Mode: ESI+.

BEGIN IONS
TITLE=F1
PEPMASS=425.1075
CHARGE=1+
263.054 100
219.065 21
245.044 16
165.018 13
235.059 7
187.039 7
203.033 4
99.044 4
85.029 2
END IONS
Ion formula probably C17H22NaO11+. A better scan would help confirm this. tR 3.9 min.
Assigned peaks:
  165.018 C8H5O4+
  187.039 C11H7O3+
  203.033 C11H7O4+
  219.065 C12H11O4+
  235.059 C12H11O5+ (C5H11NaO6 lost)
  263.054 C13H11O6+ (C4H11NaO5 lost)

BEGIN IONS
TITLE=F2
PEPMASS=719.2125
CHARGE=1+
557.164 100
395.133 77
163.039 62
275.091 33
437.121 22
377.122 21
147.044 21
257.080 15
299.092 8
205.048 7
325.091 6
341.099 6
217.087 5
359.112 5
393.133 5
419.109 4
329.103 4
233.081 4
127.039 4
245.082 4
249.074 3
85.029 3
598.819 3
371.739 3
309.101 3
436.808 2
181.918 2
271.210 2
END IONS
Ion formula probably C32H40NaO17+. tR 4.0 min.
Assigned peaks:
  147.044 C9H7O2+
  163.039 C9H7O3+
  205.048 C9H10NaO4+
  217.087 C13H13O3+
  275.091 C15H15O5+
  299.092 C17H15O5+
  329.103 C18H17O6+
  341.099 C17H18NaO6+
  419.109 C22H20NaO7+
  437.121 C22H22NaO8+
  557.164 C26H30NaO12+ (C6H10O5 lost)

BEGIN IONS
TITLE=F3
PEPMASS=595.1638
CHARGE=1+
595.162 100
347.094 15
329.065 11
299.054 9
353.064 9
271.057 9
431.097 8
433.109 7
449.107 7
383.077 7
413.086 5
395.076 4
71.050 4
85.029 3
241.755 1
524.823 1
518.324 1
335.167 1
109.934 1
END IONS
Ion formula probably C25H32NaO15+. tR 4.0 min.
Assigned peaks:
  71.050 C4H7O+
  85.029 C4H5O2+
  271.057 C13H12NaO5+
  347.094 C12H20NaO10+
  353.064 C17H14NaO7+
  413.086 C19H18NaO9+ (C6H14O6 lost)
  431.097 C19H20NaO10+ (C6H12O5 lost)
  433.109 C19H22NaO10+ (C6H10O5 lost)
  449.107 C19H22NaO11+ (C6H10O4 lost)
  595.162 precursor

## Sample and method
Organism or sample type: Aloe camperi
Instrument: Orbitrap Fusion
Setting: botanical garden, adult live plants
Material: stem
Title: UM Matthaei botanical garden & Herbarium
